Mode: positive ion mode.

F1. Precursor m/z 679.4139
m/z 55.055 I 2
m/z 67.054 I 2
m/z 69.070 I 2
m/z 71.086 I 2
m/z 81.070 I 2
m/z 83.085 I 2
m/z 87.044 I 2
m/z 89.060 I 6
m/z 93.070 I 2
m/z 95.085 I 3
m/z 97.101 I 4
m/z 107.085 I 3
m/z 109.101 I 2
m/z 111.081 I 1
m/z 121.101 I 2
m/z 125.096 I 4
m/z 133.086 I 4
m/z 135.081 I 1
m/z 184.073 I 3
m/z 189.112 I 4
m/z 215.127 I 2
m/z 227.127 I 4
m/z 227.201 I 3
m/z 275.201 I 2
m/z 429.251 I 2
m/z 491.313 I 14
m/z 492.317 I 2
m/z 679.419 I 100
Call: Fragments with one fitting formula: 135.081 C9H11O+, 133.086 C6H13O3+, 125.096 C8H13O+, 121.101 C9H13+, 111.081 C7H11O+, 109.101 C8H13+, 107.085 C8H11+, 97.101 C7H13+, 95.085 C7H11+, 93.070 C7H9+, 89.060 C4H9O2+, 87.044 C4H7O2+, 83.085 C6H11+, 81.070 C6H9+, 71.086 C5H11+, 69.070 C5H9+, 67.054 C5H7+, 55.055 C4H7+. Often a marker: 133.086 (polyethylene glycol unit), 89.060 (polyethylene glycol unit); isomers are possible. No confident formula. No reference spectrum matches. Retention 381 s.

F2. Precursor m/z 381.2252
m/z 57.070 I 8 "C4H9+"
m/z 67.054 I 8 "C5H7+"
m/z 69.070 I 9 "C5H9+"
m/z 71.086 I 10 "C5H11+"
m/z 79.054 I 6 "C6H7+"
m/z 81.070 I 18 "C6H9+"
m/z 83.085 I 7 "C6H11+"
m/z 85.065 I 6 "C5H9O+"
m/z 86.060 I 24
m/z 89.060 I 9 "C4H9O2+"
m/z 93.070 I 8 "C7H9+"
m/z 95.085 I 16 "C7H11+"
m/z 97.065 I 6 "C6H9O+"
m/z 97.101 I 6 "C7H13+"
m/z 107.086 I 9 "C8H11+"
m/z 109.065 I 11 "C7H9O+"
m/z 109.101 I 10 "C8H13+"
m/z 111.080 I 6 "C7H11O+"
m/z 121.101 I 9 "C9H13+"
m/z 125.096 I 7 "C8H13O+"
m/z 133.101 I 8 "C10H13+"
m/z 135.117 I 7 "C10H15+"
m/z 145.101 I 6 "C11H13+"
m/z 194.117 I 26
m/z 212.128 I 9
m/z 251.237 I 7 "C17H31O+"
m/z 363.254 I 7
m/z 381.223 I 100 "C19H34NaO6+ precursor"
Call: Likely formula C19H34O6 ([M+Na]+, ion C19H34NaO6+). Another ion of the same compound would help confirm this. Retention 382 s.

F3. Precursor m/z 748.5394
m/z 57.070 I 19 "C4H9+"
m/z 71.086 I 23 "C5H11+"
m/z 73.065 I 9 "C4H9O+"
m/z 83.085 I 4
m/z 85.101 I 24 "C6H13+"
m/z 87.044 I 13 "C4H7O2+"
m/z 89.060 I 100 "C4H9O2+"
m/z 90.063 I 2
m/z 99.117 I 3
m/z 107.070 I 3
m/z 117.091 I 10 "C6H13O2+"
m/z 130.086 I 6
m/z 131.070 I 4
m/z 133.086 I 52 "C6H13O3+"
m/z 141.164 I 3
m/z 161.117 I 3
m/z 175.096 I 3
m/z 177.112 I 20 "C8H17O4+"
m/z 185.190 I 3
m/z 221.138 I 4
m/z 226.216 I 2
m/z 229.216 I 8 "C14H29O2+"
m/z 273.242 I 5 "C16H33O3+"
m/z 731.518 I 3
m/z 748.546 I 5 "C36H78NO14+ precursor"
Call: [M+NH4]+ of C36H74O14; a weak lead is CCCCCCCCCCOCCOCCOCCOCCOCCOCCOCCOCCOCCOCCOCCOCCOCCO or something close to it. Class: Organooxygen compounds. Retention 390 s.
Possible structures for C36H74O14 [M+NH4]+ (probability): CCCCCCCCCCOCCOCCOCCOCCOCCOCCOCCOCCOCCOCCOCCOCCOCCO: 60% | none of these: 40%

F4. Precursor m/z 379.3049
m/z 57.070 I 22 "C4H9+"
m/z 71.086 I 25 "C5H11+"
m/z 73.065 I 4 "C4H9O+"
m/z 83.085 I 3
m/z 85.101 I 26 "C6H13+"
m/z 89.060 I 100 "C4H9O2+"
m/z 90.063 I 3
m/z 99.117 I 2
m/z 107.070 I 4
m/z 130.086 I 6
m/z 133.086 I 49 "C6H13O3+"
m/z 141.164 I 2
m/z 151.096 I 4 "C6H15O4+"
m/z 177.112 I 9 "C8H17O4+"
m/z 195.123 I 3
m/z 229.216 I 3
m/z 239.149 I 15 "C10H23O6+"
m/z 379.305 I 6 "C20H43O6+ precursor"
Call: [M+H]+ of C20H42O6; a weak lead is 2-[2-[2-[2-(2-decoxyethoxy)ethoxy]ethoxy]ethoxy]ethanol, CCCCCCCCCCOCCOCCOCCOCCOCCO or something close to it. Class: Organooxygen compounds. Retention 391 s.
Possible structures for C20H42O6 [M+H]+ (probability): 2-[2-[2-[2-(2-decoxyethoxy)ethoxy]ethoxy]ethoxy]ethanol, CCCCCCCCCCOCCOCCOCCOCCOCCO: 63% | CCCCCCC(C)CCOCCOCCOCCOCCOCCO: 3% | none of these: 34%

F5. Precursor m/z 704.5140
m/z 57.070 I 21 "C4H9+"
m/z 59.049 I 4
m/z 71.086 I 28 "C5H11+"
m/z 73.065 I 6 "C4H9O+"
m/z 83.085 I 3
m/z 85.101 I 19 "C6H13+"
m/z 87.044 I 13 "C4H7O2+"
m/z 89.060 I 100 "C4H9O2+"
m/z 90.063 I 2
m/z 97.101 I 2
m/z 99.117 I 3
m/z 107.070 I 3
m/z 117.091 I 7 "C6H13O2+"
m/z 130.086 I 6
m/z 131.070 I 4
m/z 133.086 I 57 "C6H13O3+"
m/z 134.089 I 2
m/z 141.164 I 4 "C10H21+"
m/z 175.096 I 2
m/z 177.112 I 20 "C8H17O4+"
m/z 221.138 I 4 "C10H21O5+"
m/z 227.127 I 3
m/z 229.216 I 5 "C14H29O2+"
m/z 273.242 I 4
m/z 283.175 I 2
m/z 547.332 I 2
m/z 687.490 I 4 "C34H71O13+ (NH3 lost)"
m/z 704.513 I 5 "C34H74NO13+ precursor"
Call: [M+NH4]+ of C34H70O13; a weak lead is CCCCCCCCCCOCCOCCOCCOCCOCCOCCOCCOCCOCCOCCOCCOCCO or something close to it. Class: Organooxygen compounds. Retention 388 s.
Possible structures for C34H70O13 [M+NH4]+ (probability): CCCCCCCCCCOCCOCCOCCOCCOCCOCCOCCOCCOCCOCCOCCOCCO: 52% | none of these: 48%

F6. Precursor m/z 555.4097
m/z 57.070 I 21 "C4H9+"
m/z 59.049 I 5 "C3H7O+"
m/z 69.070 I 3
m/z 71.086 I 25 "C5H11+"
m/z 73.065 I 7 "C4H9O+"
m/z 81.070 I 4
m/z 83.085 I 5 "C6H11+"
m/z 85.101 I 27 "C6H13+"
m/z 87.044 I 7 "C4H7O2+"
m/z 89.060 I 100 "C4H9O2+"
m/z 90.063 I 3
m/z 93.070 I 3
m/z 95.085 I 4 "C7H11+"
m/z 97.101 I 4
m/z 99.117 I 3
m/z 107.070 I 3
m/z 107.085 I 3
m/z 109.101 I 4
m/z 117.091 I 5 "C6H13O2+"
m/z 125.096 I 4
m/z 130.086 I 7
m/z 133.086 I 50 "C6H13O3+"
m/z 141.164 I 3
m/z 155.010 I 14
m/z 177.112 I 15 "C8H17O4+"
m/z 227.200 I 4
m/z 229.216 I 4 "C14H29O2+"
m/z 313.274 I 9
Call: [M+H]+ of C28H58O10; a weak lead is CCCCCCCCCCOCCOCCOCCOCCOCCOCCOCCOCCOCCO or something close to it. Class: Organooxygen compounds. Retention 392 s.
Possible structures for C28H58O10 [M+H]+ (probability): CCCCCCCCCCOCCOCCOCCOCCOCCOCCOCCOCCOCCO: 50% | CC(C)CCCCCCCOCCOCCOCCOCCOCCOCCOCCOCCOCCO: 6% | none of these: 44%

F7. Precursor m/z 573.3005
m/z 55.055 I 5 "C4H7+"
m/z 57.070 I 25 "C4H9+"
m/z 59.049 I 27 "C3H7O+"
m/z 67.054 I 9 "C5H7+"
m/z 69.070 I 5 "C5H9+"
m/z 71.086 I 29 "C5H11+"
m/z 81.070 I 13 "C6H9+"
m/z 83.049 I 5 "C5H7O+"
m/z 83.085 I 9 "C6H11+"
m/z 85.101 I 19 "C6H13+"
m/z 89.060 I 52 "C4H9O2+"
m/z 93.070 I 6 "C7H9+"
m/z 95.085 I 18 "C7H11+"
m/z 97.101 I 11 "C7H13+"
m/z 98.984 I 8 "H4O4P+"
m/z 107.086 I 8 "C8H11+"
m/z 109.101 I 18 "C8H13+"
m/z 123.080 I 8 "C8H11O+"
m/z 125.096 I 15 "C8H13O+"
m/z 127.112 I 5 "C8H15O+"
m/z 133.086 I 35 "C6H13O3+"
m/z 155.010 I 23 "C3H8O5P+"
m/z 177.112 I 11 "C8H17O4+"
m/z 189.112 I 10 "C9H17O4+"
m/z 209.153 I 6 "C13H21O2+"
m/z 227.128 I 14 "C12H19O4+"
m/z 313.273 I 100 "C19H37O3+"
m/z 314.277 I 9
Call: Best ion formula, uncertain: C25H50O12P+. This spectrum alone may not be enough to confirm it. Retention 382 s.

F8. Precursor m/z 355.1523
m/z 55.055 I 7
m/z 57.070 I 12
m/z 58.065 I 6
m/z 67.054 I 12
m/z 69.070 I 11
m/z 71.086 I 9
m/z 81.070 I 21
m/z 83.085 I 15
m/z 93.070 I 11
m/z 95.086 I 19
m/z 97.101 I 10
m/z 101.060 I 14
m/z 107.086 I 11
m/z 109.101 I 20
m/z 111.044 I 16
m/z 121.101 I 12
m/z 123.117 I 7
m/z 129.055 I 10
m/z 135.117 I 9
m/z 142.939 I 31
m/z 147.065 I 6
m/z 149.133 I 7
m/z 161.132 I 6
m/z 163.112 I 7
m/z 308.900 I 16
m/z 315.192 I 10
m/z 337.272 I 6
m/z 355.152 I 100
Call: Fragments with one fitting formula: 163.112 C11H15O+, 149.133 C11H17+, 135.117 C10H15+, 129.055 C6H9O3+, 123.117 C9H15+, 121.101 C9H13+, 111.044 C6H7O2+, 109.101 C8H13+, 107.086 C8H11+, 101.060 C5H9O2+, 97.101 C7H13+, 95.086 C7H11+, 93.070 C7H9+, 83.085 C6H11+, 81.070 C6H9+, 71.086 C5H11+, 69.070 C5H9+, 67.054 C5H7+, 58.065 C3H8N+, 57.070 C4H9+, 55.055 C4H7+. No confident formula. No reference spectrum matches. Retention 384 s.

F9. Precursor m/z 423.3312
m/z 57.070 I 20 "C4H9+"
m/z 71.086 I 25 "C5H11+"
m/z 73.065 I 5 "C4H9O+"
m/z 83.085 I 3
m/z 85.101 I 25 "C6H13+"
m/z 87.044 I 2
m/z 89.060 I 100 "C4H9O2+"
m/z 90.063 I 3
m/z 99.117 I 3
m/z 107.070 I 3
m/z 117.091 I 2
m/z 130.086 I 6
m/z 133.086 I 45 "C6H13O3+"
m/z 141.164 I 3
m/z 177.112 I 13 "C8H17O4+"
m/z 195.123 I 2
m/z 229.216 I 4
m/z 239.148 I 2
m/z 283.175 I 8 "C12H27O7+"
m/z 423.330 I 3 "C22H47O7+ precursor"
Call: [M+H]+ of C22H46O7; a weak lead is CCCCCCCCCCOCCOCCOCCOCCOCCOCCO or something close to it. Class: Organooxygen compounds. Retention 391 s.
Possible structures for C22H46O7 [M+H]+ (probability): CCCCCCCCCCOCCOCCOCCOCCOCCOCCO: 60% | none of these: 40%

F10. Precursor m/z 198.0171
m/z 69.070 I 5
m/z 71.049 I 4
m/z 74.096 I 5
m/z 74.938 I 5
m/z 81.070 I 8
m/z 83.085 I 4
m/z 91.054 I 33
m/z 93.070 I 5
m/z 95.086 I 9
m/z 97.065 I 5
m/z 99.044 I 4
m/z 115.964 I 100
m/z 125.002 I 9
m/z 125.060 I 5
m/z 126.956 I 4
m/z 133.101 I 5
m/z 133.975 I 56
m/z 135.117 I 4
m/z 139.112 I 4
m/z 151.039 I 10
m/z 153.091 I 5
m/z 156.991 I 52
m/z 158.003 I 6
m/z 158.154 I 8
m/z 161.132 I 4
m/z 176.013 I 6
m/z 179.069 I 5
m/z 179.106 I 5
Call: No confident formula. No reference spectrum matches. Retention 393 s.

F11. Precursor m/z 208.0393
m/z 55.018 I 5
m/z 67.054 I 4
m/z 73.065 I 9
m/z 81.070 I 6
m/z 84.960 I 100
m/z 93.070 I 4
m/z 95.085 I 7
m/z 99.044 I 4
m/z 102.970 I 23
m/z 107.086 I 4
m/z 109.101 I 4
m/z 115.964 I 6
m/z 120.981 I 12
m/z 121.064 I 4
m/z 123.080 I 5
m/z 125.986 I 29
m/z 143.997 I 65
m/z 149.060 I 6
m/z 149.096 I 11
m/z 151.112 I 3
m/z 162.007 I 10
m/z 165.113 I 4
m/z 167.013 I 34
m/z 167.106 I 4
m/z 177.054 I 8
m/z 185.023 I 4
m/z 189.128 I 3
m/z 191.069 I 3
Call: Likely calcium adduct ion: CaC7H10N3O2+. A better scan would help confirm this. Retention 393 s.

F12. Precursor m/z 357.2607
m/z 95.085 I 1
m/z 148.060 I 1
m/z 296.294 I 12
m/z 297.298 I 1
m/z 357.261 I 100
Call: Best ion formula, uncertain: C18H38NaO5+. A better scan would help confirm this. Retention 390 s.

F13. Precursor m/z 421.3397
m/z 57.070 I 1
m/z 69.070 I 1
m/z 71.086 I 1
m/z 81.070 I 1
m/z 93.070 I 1
m/z 95.085 I 2 "C7H11+"
m/z 107.085 I 2
m/z 109.101 I 1
m/z 119.085 I 1
m/z 121.101 I 1
m/z 126.052 I 41 "C4H9NNaO2+"
m/z 127.056 I 1
m/z 135.117 I 1
m/z 296.294 I 15 "C19H38NO+"
m/z 297.297 I 2
m/z 318.276 I 29 "C19H37NNaO+"
m/z 319.279 I 4
m/z 341.267 I 1
m/z 359.304 I 1
m/z 363.334 I 40 "C21H44N2NaO+ (C2H2O2 lost)"
m/z 364.337 I 6
m/z 421.340 I 100 "C23H46N2NaO3+ precursor"
Call: Likely pendecamaine, CCCCCCCCCCCCCCCC(=O)NCCC[N+](C)(C)CC(=O)[O-] or a close isomer (C23H46N2O3, [M+Na]+). Retention 382 s.
Possible structures for C23H46N2O3 [M+Na]+ (probability): pendecamaine, CCCCCCCCCCCCCCCC(=O)NCCC[N+](C)(C)CC(=O)[O-]: 76% | none of these: 24%

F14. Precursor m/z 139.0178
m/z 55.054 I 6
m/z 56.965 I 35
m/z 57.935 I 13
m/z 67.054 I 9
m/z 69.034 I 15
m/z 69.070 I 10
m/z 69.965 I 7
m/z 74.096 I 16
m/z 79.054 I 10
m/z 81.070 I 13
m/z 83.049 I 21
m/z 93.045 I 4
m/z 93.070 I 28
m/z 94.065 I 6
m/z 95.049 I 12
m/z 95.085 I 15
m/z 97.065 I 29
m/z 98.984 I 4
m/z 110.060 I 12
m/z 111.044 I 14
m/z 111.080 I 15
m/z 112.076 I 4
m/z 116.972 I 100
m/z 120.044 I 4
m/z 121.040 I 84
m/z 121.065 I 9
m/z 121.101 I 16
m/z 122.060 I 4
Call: Fragments with one fitting formula: 55.054 C4H7+. No confident formula. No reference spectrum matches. Retention 386 s.

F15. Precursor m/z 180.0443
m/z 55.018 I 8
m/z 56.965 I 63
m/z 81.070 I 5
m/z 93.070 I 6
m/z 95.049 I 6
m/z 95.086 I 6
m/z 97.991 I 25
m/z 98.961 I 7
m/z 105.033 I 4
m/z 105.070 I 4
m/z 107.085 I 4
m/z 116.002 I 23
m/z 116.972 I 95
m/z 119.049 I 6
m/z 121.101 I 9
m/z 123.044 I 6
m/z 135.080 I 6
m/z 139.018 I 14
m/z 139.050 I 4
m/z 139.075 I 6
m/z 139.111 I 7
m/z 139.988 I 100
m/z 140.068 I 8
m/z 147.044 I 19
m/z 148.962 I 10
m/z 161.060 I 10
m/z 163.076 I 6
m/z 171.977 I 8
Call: Fragments with one fitting formula: 55.018 C3H3O+. No confident formula. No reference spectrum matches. Retention 393 s.

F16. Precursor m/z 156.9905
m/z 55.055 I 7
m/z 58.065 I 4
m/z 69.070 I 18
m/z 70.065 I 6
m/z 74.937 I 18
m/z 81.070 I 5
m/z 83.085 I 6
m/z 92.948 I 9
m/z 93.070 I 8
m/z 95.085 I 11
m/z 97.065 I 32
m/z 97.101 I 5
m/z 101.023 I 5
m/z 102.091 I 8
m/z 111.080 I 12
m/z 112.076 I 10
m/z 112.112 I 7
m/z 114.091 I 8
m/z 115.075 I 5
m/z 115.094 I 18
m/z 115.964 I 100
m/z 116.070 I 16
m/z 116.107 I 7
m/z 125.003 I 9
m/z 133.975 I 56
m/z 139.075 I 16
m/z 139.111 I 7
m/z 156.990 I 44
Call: No confident formula. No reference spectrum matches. Retention 386 s.

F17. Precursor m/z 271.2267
m/z 55.055 I 13 "C4H7+"
m/z 57.070 I 28 "C4H9+"
m/z 67.054 I 25 "C5H7+"
m/z 69.070 I 54 "C5H9+"
m/z 71.049 I 12 "C4H7O+"
m/z 71.086 I 17 "C5H11+"
m/z 81.070 I 69 "C6H9+"
m/z 83.085 I 57 "C6H11+"
m/z 90.055 I 92
m/z 93.070 I 13 "C7H9+"
m/z 95.085 I 100 "C7H11+"
m/z 97.101 I 50 "C7H13+"
m/z 109.101 I 65 "C8H13+"
m/z 111.117 I 27 "C8H15+"
m/z 121.101 I 21 "C9H13+"
m/z 123.117 I 31 "C9H15+"
m/z 133.101 I 14 "C10H13+"
m/z 135.117 I 33 "C10H15+"
m/z 137.132 I 14 "C10H17+"
m/z 147.117 I 14 "C11H15+"
m/z 151.148 I 12 "C11H19+"
m/z 161.132 I 14
m/z 207.211 I 17 "C15H27+ (CH2O2 + H2O lost)"
m/z 217.195 I 39 "C16H25+ (3 H2O lost)"
m/z 224.209 I 31
m/z 235.206 I 31 "C16H27O+ (2 H2O lost)"
m/z 253.217 I 16
m/z 271.227 I 72 "C16H31O3+ precursor"
Call: Likely formula C16H30O3 ([M+H]+, ion C16H31O3+). Retention 387 s.

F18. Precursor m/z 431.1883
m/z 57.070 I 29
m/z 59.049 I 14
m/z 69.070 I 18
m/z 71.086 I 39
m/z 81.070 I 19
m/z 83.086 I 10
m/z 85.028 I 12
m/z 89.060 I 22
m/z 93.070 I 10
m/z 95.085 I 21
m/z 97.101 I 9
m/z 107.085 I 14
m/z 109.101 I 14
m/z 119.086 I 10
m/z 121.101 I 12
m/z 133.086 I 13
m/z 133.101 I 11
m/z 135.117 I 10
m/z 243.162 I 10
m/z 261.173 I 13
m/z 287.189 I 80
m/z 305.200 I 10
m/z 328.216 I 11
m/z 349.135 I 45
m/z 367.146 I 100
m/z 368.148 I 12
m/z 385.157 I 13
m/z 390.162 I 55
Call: Fragments with one fitting formula: 135.117 C10H15+, 133.101 C10H13+, 133.086 C6H13O3+, 121.101 C9H13+, 119.086 C9H11+, 109.101 C8H13+, 107.085 C8H11+, 97.101 C7H13+, 95.085 C7H11+, 93.070 C7H9+, 89.060 C4H9O2+, 85.028 C4H5O2+, 83.086 C6H11+, 81.070 C6H9+, 71.086 C5H11+, 69.070 C5H9+, 59.049 C3H7O+, 57.070 C4H9+. Often a marker: 89.060 (polyethylene glycol unit); isomers are possible. No confident formula. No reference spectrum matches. Retention 385 s.

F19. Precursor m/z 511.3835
m/z 57.070 I 19 "C4H9+"
m/z 71.086 I 25 "C5H11+"
m/z 73.065 I 6 "C4H9O+"
m/z 81.070 I 2
m/z 83.085 I 4
m/z 85.101 I 26 "C6H13+"
m/z 87.044 I 5 "C4H7O2+"
m/z 89.060 I 100 "C4H9O2+"
m/z 90.063 I 2
m/z 97.101 I 2
m/z 99.117 I 3
m/z 107.070 I 3
m/z 117.091 I 5 "C6H13O2+"
m/z 130.086 I 7
m/z 133.086 I 50 "C6H13O3+"
m/z 141.164 I 3
m/z 177.112 I 14 "C8H17O4+"
m/z 185.190 I 2
m/z 229.216 I 4
m/z 273.242 I 2
m/z 371.227 I 2
Call: [M+H]+ of C26H54O9; a weak lead is CCCCCCCCCCOCCOCCOCCOCCOCCOCCOCCOCCO or something close to it. Class: Organooxygen compounds. Retention 392 s.
Possible structures for C26H54O9 [M+H]+ (probability): CCCCCCCCCCOCCOCCOCCOCCOCCOCCOCCOCCO: 62% | none of these: 38%

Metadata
Source given for the study: built environment
Acquired on: Q Exactive
Surface location: door_handle_labOrOffice
Extract: 50% ethanol
Method: C18 positive ESI Q Exactive Plus
Material: metal surface swab
Setting: office building
Title: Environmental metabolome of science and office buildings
Tags: built environment
MassIVE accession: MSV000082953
